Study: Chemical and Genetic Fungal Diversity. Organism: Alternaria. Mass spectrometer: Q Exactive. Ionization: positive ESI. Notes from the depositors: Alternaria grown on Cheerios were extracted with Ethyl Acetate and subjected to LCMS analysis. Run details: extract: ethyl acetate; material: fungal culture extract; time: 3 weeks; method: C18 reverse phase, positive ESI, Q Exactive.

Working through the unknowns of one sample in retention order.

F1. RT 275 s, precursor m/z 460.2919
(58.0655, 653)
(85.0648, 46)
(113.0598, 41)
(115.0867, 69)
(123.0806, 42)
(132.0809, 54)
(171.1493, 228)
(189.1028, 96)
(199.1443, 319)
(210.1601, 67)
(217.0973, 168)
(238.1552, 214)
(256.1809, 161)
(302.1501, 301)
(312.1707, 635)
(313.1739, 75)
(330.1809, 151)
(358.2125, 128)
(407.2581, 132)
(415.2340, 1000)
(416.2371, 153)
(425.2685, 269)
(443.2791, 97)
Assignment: Neutral losses: C2H7N to 415.2340. Low-mass fragments fit 171.1493 C9H19N2O+, 132.0809 C9H10N+, 115.0867 C5H11N2O+, 58.0655 C3H8N+. Tentative formulas, best first: C24H38N5O4+, score 0.18. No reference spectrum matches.

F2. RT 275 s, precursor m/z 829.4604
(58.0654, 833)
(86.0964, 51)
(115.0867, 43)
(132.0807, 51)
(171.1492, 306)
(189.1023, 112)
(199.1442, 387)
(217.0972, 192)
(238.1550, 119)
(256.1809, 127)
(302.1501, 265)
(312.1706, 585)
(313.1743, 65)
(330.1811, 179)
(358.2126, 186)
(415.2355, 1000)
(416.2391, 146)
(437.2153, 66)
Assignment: Best ion formula, uncertain: C44H61N8O8+.
Fragment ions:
  58.0654 C3H8N+
  86.0964 C5H12N+
  115.0867 C5H11N2O+
  132.0807 C9H10N+
  171.1492 C9H19N2O+
  189.1023 C11H13N2O+
  199.1442 C10H19N2O2+
  217.0972 C12H13N2O2+
  238.1550 C12H20N3O2+
  256.1809 C16H22N3+
  302.1501 C16H20N3O3+
  312.1706 C18H22N3O2+
  330.1811 C18H24N3O3+
  358.2126 C20H28N3O3+
  437.2153 C19H29N6O6+

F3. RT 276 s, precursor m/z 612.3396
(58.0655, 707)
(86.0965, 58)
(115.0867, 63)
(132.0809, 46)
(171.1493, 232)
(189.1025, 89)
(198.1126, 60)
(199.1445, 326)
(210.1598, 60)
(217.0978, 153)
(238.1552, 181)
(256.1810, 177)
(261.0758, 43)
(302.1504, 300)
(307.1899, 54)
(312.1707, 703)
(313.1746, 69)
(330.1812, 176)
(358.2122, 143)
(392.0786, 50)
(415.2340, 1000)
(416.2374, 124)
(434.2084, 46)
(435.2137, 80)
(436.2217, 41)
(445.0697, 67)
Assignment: Low-mass fragments fit 171.1493 C9H19N2O+, 115.0867 C5H11N2O+, 86.0965 C5H12N+, 58.0655 C3H8N+. Tentative formulas, best first: C32H46N5O7+, score 0.16. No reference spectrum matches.

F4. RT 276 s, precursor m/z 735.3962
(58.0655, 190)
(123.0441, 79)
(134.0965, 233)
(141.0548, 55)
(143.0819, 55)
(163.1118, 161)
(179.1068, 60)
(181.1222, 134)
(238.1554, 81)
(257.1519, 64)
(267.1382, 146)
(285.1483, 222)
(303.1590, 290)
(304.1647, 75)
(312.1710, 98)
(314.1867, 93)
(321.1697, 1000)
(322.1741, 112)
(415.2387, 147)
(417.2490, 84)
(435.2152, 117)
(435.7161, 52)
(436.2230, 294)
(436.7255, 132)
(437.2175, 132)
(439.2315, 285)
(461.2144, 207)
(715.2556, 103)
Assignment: Low-mass fragments fit 163.1118 C11H15O+, 143.0819 C6H11N2O2+, 141.0548 C7H9O3+, 134.0965 C9H12N+, 123.0441 C7H7O2+, 58.0655 C3H8N+. No formula scored well. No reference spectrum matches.

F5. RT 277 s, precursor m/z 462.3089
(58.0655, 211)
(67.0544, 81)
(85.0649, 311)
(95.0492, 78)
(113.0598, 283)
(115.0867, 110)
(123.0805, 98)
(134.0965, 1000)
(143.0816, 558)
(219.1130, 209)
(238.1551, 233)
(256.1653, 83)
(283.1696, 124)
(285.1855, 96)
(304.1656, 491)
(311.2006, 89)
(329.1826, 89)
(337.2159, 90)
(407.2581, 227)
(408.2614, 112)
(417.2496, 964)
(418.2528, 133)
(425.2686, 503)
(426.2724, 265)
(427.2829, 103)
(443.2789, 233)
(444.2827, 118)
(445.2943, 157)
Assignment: Low-mass fragments fit 143.0816 C6H11N2O2+, 134.0965 C9H12N+, 123.0805 C8H11O+, 115.0867 C5H11N2O+, 113.0598 C6H9O2+, 95.0492 C6H7O+, 85.0649 C5H9O+, 67.0544 C5H7+, 58.0655 C3H8N+. No formula scored well. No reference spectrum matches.

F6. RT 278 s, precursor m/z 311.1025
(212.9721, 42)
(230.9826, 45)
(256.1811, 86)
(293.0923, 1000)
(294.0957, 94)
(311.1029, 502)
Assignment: C17H15N2O4+; most likely C17H14N2O4 as [M+H]+. No structure assigned.
Fragment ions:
  293.0923 C17H13N2O3+ (loss of H2O)
  311.1029 precursor
Possible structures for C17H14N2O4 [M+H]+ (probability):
  COc1cc(C=Cc2nc3c(C(=O)O)cccc3[nH]2)ccc1O (0.41)
  something else (0.59)

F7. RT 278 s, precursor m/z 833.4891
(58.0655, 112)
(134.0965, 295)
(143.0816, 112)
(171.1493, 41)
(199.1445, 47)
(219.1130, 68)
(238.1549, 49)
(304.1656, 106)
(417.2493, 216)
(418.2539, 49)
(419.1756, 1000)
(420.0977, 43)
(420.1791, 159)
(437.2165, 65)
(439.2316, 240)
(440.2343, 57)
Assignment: Best ion formula, uncertain: C44H65N8O8+.
Fragment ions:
  58.0655 C3H8N+
  134.0965 C9H12N+
  143.0816 C6H11N2O2+
  171.1493 C9H19N2O+
  199.1445 C10H19N2O2+
  219.1130 C12H15N2O2+
  238.1549 C12H20N3O2+
  304.1656 C16H22N3O3+
  419.1756 C28H23N2O2+
  420.0977 C25H14N3O4+
  437.2165 C23H33O8+

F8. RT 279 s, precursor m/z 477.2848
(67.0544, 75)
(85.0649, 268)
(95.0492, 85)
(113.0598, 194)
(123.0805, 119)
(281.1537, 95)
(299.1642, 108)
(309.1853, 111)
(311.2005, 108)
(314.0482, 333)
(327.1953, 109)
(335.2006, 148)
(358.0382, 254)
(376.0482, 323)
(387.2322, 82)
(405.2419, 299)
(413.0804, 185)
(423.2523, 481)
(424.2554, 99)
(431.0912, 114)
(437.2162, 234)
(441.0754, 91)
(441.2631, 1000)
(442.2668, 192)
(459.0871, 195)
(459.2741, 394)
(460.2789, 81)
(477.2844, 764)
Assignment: C27H41O7+; most likely C27H40O7 as [M+H]+. No structure assigned.
Fragment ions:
  67.0544 C5H7+
  85.0649 C5H9O+
  95.0492 C6H7O+
  113.0598 C6H9O2+
  123.0805 C8H11O+
  299.1642 C19H23O3+
  311.2005 C21H27O2+
  327.1953 C21H27O3+
  387.2322 C27H31O2+ (loss of H10O5)
  405.2419 C27H33O3+ (loss of H8O4)
  423.2523 C27H35O4+ (loss of 3 H2O)
  441.2631 C27H37O5+ (loss of 2 H2O)
  459.2741 C27H39O6+ (loss of H2O)
  477.2844 precursor

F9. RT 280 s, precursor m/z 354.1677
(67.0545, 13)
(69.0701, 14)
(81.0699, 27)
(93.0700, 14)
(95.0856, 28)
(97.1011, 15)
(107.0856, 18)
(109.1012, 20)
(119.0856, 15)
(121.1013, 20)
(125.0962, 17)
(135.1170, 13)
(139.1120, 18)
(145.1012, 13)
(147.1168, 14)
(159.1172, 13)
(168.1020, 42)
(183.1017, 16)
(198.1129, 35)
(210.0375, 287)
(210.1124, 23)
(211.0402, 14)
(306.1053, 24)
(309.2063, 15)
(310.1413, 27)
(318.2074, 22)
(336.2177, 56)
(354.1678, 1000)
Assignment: Best ion formula, uncertain: C19H25NNaO4+. This ion alone may not settle the call.

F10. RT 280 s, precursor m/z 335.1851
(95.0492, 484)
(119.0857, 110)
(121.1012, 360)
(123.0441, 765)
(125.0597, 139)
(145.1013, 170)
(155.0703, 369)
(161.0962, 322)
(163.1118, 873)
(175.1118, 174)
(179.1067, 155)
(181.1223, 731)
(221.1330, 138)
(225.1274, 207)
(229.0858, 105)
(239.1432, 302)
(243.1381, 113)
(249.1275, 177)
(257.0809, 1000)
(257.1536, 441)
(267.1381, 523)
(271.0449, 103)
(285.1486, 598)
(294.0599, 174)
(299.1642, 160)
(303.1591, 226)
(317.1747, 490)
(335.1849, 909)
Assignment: C19H27O5+; most likely C19H26O5 as [M+H]+. No structure assigned.
Fragment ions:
  95.0492 C6H7O+
  119.0857 C9H11+
  121.1012 C9H13+
  123.0441 C7H7O2+
  125.0597 C7H9O2+
  145.1013 C11H13+
  155.0703 C8H11O3+
  161.0962 C11H13O+
  163.1118 C11H15O+
  175.1118 C12H15O+
  179.1067 C11H15O2+
  181.1223 C11H17O2+
  221.1330 C17H17+
  225.1274 C16H17O+
  239.1432 C17H19O+ (loss of C2H8O4)
  243.1381 C16H19O2+ (loss of C3H8O3)
  249.1275 C18H17O+ (loss of CH10O4)
  257.1536 C17H21O2+ (loss of C2H6O3)
  267.1381 C18H19O2+ (loss of CH8O3)
  285.1486 C18H21O3+ (loss of CH6O2)
  299.1642 C19H23O3+ (loss of 2 H2O)
  303.1591 C18H23O4+ (loss of CH4O)
  317.1747 C19H25O4+ (loss of H2O)
  335.1849 precursor
Possible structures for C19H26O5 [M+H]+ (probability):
  Methyl nortricycloalternarate, COC(=O)CCC(C)C1=CCC2(C)OC3=C(CC12)C(=O)CCC3O (0.06)
  COC1CCC(=O)C2=C1OC1(C)CC=C(C(C)CCC(=O)O)C1C2 (in silico) (0.04)
  something else (0.90)

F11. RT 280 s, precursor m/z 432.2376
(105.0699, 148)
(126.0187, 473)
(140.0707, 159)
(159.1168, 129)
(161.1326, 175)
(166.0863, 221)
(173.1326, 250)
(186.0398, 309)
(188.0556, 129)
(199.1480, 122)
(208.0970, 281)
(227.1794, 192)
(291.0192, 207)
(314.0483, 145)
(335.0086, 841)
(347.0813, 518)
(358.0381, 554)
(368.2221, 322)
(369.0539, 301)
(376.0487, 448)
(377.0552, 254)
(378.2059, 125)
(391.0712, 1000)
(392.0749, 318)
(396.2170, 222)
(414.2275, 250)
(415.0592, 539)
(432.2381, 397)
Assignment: The ion is C24H34NO6+. This scan alone may not settle the call. Much of the strong signal is not assigned to this ion.

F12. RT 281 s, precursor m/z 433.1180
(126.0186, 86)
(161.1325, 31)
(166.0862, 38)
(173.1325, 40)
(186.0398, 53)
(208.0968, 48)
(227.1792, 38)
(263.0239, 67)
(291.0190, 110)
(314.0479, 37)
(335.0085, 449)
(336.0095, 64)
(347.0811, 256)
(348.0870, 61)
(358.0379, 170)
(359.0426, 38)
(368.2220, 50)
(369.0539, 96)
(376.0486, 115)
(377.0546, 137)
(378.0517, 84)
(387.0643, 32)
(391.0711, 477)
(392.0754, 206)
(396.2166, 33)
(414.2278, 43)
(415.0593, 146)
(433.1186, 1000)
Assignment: Neutral losses: C3H6 to 391.0711, C4H8 to 377.0546. Low-mass fragments fit 173.1325 C13H17+, 161.1325 C12H17+, 126.0186 C5H4NO3+. Tentative formulas, best first: C27H17N2O4+, score 0.33. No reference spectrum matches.

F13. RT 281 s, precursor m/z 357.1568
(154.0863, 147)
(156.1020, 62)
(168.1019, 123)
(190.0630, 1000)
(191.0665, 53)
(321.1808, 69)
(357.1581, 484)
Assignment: Low-mass fragments fit 156.1020 C8H14NO2+, 154.0863 C8H12NO2+. No formula scored well. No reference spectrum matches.

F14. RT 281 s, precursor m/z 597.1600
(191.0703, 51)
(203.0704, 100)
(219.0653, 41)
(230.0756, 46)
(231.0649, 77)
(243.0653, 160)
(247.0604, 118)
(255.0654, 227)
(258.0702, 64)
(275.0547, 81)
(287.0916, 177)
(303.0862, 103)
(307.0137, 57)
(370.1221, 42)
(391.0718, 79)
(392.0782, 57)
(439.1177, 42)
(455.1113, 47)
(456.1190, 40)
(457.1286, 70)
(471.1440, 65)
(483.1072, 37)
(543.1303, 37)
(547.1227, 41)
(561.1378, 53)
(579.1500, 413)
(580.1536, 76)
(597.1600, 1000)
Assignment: C30H29O13+; most likely C30H28O13 as [M+H]+. No structure assigned.
Fragment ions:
  191.0703 C11H11O3+
  203.0704 C12H11O3+
  219.0653 C12H11O4+
  231.0649 C13H11O4+
  243.0653 C14H11O4+
  247.0604 C13H11O5+
  255.0654 C15H11O4+
  275.0547 C14H11O6+
  287.0916 C16H15O5+
  303.0862 C16H15O6+
  439.1177 C27H19O6+
  455.1113 C27H19O7+
  457.1286 C27H21O7+
  471.1440 C28H23O7+
  483.1072 C28H19O8+
  543.1303 C30H23O10+ (loss of 3 H2O)
  547.1227 C29H23O11+ (loss of CH6O2)
  561.1378 C30H25O11+ (loss of 2 H2O)
  579.1500 C30H27O12+ (loss of H2O)
  597.1600 precursor

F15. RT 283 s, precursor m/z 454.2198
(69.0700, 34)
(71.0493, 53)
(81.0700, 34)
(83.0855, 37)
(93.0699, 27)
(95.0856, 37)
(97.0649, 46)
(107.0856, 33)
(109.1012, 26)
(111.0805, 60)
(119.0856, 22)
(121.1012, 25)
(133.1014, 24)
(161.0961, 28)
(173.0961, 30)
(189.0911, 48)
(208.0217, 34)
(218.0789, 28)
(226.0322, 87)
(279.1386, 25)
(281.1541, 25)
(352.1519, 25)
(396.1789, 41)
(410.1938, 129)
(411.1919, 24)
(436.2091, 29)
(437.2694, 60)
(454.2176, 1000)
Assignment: C24H33NNaO6+; most likely C24H33NO6 as [M+Na]+. No structure assigned.
Fragment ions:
  69.0700 C5H9+
  71.0493 C4H7O+
  81.0700 C6H9+
  83.0855 C6H11+
  93.0699 C7H9+
  95.0856 C7H11+
  97.0649 C6H9O+
  107.0856 C8H11+
  109.1012 C8H13+
  111.0805 C7H11O+
  119.0856 C9H11+
  121.1012 C9H13+
  133.1014 C10H13+
  161.0961 C11H13O+
  173.0961 C12H13O+
  189.0911 C12H13O2+
  208.0217 C7H7NNaO5+
  218.0789 C10H13NNaO3+
  226.0322 C7H9NNaO6+
  279.1386 C19H19O2+
  281.1541 C19H21O2+
  352.1519 C19H23NNaO4+
  396.1789 C21H27NNaO5+ (loss of C3H6O)
  410.1938 C22H29NNaO5+ (loss of C2H4O)
  436.2091 C24H31NNaO5+ (loss of H2O)
  454.2176 precursor

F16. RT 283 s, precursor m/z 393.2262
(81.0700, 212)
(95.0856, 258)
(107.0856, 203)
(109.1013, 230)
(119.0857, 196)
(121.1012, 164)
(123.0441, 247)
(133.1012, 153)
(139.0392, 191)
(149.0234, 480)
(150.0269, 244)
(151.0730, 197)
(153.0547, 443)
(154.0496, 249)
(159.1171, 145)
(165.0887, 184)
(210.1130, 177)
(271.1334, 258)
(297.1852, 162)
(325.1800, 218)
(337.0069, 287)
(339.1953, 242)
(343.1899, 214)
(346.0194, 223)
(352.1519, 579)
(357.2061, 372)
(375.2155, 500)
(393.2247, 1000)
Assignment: Neutral losses: H2O to 375.2155, 2 H2O to 357.2061, 3 H2O to 339.1953. Low-mass fragments fit 159.1171 C12H15+, 154.0496 C7H8NO3+, 153.0547 C8H9O3+, 139.0392 C7H7O3+, 133.1012 C10H13+, 123.0441 C7H7O2+, 121.1012 C9H13+, 119.0857 C9H11+, 109.1013 C8H13+, 107.0856 C8H11+, 95.0856 C7H11+, 81.0700 C6H9+. No formula scored well. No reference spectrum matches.

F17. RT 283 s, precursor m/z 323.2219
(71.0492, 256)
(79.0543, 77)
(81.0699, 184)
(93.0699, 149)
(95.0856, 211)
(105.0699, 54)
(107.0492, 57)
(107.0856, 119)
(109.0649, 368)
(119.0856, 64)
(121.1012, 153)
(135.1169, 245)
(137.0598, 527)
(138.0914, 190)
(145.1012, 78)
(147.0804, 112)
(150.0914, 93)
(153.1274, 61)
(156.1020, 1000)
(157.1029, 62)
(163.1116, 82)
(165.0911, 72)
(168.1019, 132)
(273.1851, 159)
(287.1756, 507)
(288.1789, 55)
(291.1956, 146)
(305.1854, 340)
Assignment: Best ion formula, uncertain: C19H31O4+.
Fragment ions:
  71.0492 C4H7O+
  79.0543 C6H7+
  81.0699 C6H9+
  93.0699 C7H9+
  95.0856 C7H11+
  105.0699 C8H9+
  107.0492 C7H7O+
  107.0856 C8H11+
  109.0649 C7H9O+
  119.0856 C9H11+
  121.1012 C9H13+
  135.1169 C10H15+
  137.0598 C8H9O2+
  145.1012 C11H13+
  147.0804 C10H11O+
  153.1274 C10H17O+
  163.1116 C11H15O+
  165.0911 C10H13O2+
  273.1851 C18H25O2+ (loss of CH6O2)
  291.1956 C18H27O3+ (loss of CH4O)

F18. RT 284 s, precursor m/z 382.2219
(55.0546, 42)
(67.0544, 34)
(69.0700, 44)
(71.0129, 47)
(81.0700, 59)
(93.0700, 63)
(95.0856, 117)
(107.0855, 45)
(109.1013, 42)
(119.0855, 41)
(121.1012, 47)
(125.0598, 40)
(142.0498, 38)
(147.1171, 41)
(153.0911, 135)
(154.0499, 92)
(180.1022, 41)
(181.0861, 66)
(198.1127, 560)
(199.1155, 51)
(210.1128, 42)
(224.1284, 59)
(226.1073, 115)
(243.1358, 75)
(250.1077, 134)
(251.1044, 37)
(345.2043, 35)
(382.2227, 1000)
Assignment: Best ion formula, uncertain: C20H32NO6+. This scan alone may not settle the call.
Fragment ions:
  55.0546 C4H7+
  67.0544 C5H7+
  69.0700 C5H9+
  71.0129 C3H3O2+
  81.0700 C6H9+
  93.0700 C7H9+
  95.0856 C7H11+
  107.0855 C8H11+
  109.1013 C8H13+
  119.0855 C9H11+
  121.1012 C9H13+
  125.0598 C7H9O2+
  142.0498 C6H8NO3+
  147.1171 C11H15+
  153.0911 C9H13O2+
  154.0499 C7H8NO3+
  180.1022 C10H14NO2+
  181.0861 C10H13O3+
  198.1127 C10H16NO3+
  210.1128 C11H16NO3+
  224.1284 C12H18NO3+
  226.1073 C11H16NO4+
  250.1077 C13H16NO4+
  382.2227 precursor

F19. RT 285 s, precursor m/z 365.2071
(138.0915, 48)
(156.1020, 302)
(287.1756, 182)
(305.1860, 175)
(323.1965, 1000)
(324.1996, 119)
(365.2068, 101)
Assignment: Best ion formula, uncertain: C19H29N2O5+.
Fragment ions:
  138.0915 C8H12NO+
  156.1020 C8H14NO2+
  287.1756 C17H23N2O2+ (loss of C2H6O3)
  305.1860 C17H25N2O3+ (loss of C2H4O2)
  323.1965 C17H27N2O4+ (loss of C2H2O)
  365.2068 precursor
